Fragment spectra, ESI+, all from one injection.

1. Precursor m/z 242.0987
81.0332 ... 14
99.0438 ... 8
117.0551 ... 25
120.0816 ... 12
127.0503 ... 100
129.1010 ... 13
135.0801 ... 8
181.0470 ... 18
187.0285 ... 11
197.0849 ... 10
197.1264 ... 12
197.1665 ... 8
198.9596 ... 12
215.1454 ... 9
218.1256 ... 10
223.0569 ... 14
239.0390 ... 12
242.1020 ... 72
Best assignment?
Small ions: 117.0551 C5H9O3+, 99.0438 C5H7O2+. Elutes at 78 s.

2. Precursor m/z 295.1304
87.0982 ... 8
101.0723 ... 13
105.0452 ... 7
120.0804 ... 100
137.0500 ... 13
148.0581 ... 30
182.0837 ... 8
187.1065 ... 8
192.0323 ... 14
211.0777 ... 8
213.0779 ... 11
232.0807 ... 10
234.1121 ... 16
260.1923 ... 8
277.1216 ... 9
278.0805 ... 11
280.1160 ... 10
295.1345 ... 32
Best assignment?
Small ions: 120.0804 C8H10N+, 105.0452 C6H5N2+. Commonly read as 120.0804 (phenylalanine immonium), though other structures fit. Elutes at 81 s.

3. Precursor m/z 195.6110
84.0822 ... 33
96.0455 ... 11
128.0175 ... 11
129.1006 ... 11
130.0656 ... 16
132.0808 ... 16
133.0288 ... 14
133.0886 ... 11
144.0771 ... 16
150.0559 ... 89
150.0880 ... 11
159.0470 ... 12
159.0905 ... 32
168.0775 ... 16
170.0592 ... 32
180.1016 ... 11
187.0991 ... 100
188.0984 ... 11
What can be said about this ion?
Unassigned. Elutes at 85 s.

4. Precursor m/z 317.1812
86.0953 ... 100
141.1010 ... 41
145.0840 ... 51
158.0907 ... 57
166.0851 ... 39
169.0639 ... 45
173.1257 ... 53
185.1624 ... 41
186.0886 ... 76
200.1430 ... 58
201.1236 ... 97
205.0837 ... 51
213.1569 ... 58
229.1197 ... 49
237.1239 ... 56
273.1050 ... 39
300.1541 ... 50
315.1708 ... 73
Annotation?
Losses from the precursor: NH3 to 300.1541. Elutes at 85 s.

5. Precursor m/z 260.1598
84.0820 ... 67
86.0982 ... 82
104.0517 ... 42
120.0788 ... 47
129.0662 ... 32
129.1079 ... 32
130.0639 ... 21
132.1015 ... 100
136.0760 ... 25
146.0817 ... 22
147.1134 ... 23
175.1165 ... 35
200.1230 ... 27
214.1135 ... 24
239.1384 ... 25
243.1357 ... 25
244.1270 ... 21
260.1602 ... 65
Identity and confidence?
Tentative composition C11H22N3O4+. This scan alone may not settle the call. Elutes at 90 s.

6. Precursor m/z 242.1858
84.0811 ... 16 <C5H10N+>
86.0969 ... 29 <C5H12N+>
110.0690 ... 5
114.0663 ... 4 <C4H8N3O+>
120.0822 ... 4
129.1023 ... 7 <C6H13N2O+>
141.1018 ... 20 <C7H13N2O+>
147.1136 ... 9 <C6H15N2O2+ (loss of C6H9N)>
156.0748 ... 5
169.0946 ... 5
175.1201 ... 5
195.1111 ... 4
197.1297 ... 5
197.1654 ... 9 <C11H21N2O+ (loss of CH3NO)>
215.1336 ... 5
224.1241 ... 5
225.1576 ... 48
242.1856 ... 100 <precursor>
Best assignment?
Tentative composition C12H24N3O2+. Confidence 0.83. Elutes at 91 s.
Candidates, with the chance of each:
H-Lys-Leu-OH, CC(C)CC(NC(=O)C(N)CCCCN)C(=O)O as [M+H-H2O]+, p=21%
3-(4-aminobutyl)-6-(2-methylpropyl)piperazine-2,5-dione, CC(C)CC1NC(=O)C(CCCCN)NC1=O as [M+H]+, p=4%
none of these, p=75%

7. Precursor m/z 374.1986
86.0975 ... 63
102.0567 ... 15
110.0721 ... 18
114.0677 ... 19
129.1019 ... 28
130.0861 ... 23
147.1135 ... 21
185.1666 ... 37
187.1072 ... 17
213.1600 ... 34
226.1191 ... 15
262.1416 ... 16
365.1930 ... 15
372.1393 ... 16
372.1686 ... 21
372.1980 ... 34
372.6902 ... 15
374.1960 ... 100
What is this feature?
Small ions: 130.0861 C6H12NO2+, 129.1019 C6H13N2O+. Elutes at 92 s.

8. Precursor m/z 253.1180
84.0816 ... 12 <C5H10N+>
86.0969 ... 38 <C5H12N+>
118.0673 ... 7
120.0802 ... 55 <C8H10N+>
129.1005 ... 14
147.1108 ... 16
148.1115 ... 46 <C10H14N+>
156.0782 ... 7
166.0856 ... 80 <C9H12NO2+ (loss of C3H5NO2)>
175.1232 ... 25 <C11H15N2+ (loss of CH2O4)>
176.1231 ... 7
199.1815 ... 13
207.1150 ... 18
235.1052 ... 14
235.1465 ... 9
237.1221 ... 19
244.1635 ... 9
253.1187 ... 100 <precursor>
Annotation?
Ion C12H17N2O4+, likely [M+H]+ of C12H16N2O4; structure open. This scan alone may not settle the call. Confidence 0.91. Elutes at 93 s.
Candidates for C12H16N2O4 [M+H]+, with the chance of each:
Ser-phe, NC(CO)C(=O)NC(Cc1ccccc1)C(=O)O, p=17%
none of these, p=83%

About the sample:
Source: Mus musculus
Mass spectrometer: maXis
Study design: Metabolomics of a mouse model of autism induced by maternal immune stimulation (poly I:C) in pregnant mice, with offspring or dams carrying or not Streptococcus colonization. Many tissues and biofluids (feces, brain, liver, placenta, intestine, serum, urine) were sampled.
Treatment: poly I:C, no Streptococcus
Material: cecum
Dataset: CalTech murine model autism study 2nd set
